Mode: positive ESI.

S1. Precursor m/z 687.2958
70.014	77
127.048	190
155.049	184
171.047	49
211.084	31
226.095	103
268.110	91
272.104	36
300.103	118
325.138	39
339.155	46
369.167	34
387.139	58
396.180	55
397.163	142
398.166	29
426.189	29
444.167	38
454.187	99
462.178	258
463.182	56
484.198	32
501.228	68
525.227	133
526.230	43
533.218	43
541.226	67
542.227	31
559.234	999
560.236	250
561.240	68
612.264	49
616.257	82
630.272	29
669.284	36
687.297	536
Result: No confident formula. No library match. Elutes at 51 s.

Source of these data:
Organism: Paenibacillus peoriae
Mass spectrometer: impact HD
This injection: extract: water; setting: growth temperature 28 C; medium: DSMZ medium 514; strain: DSM 8320
Project: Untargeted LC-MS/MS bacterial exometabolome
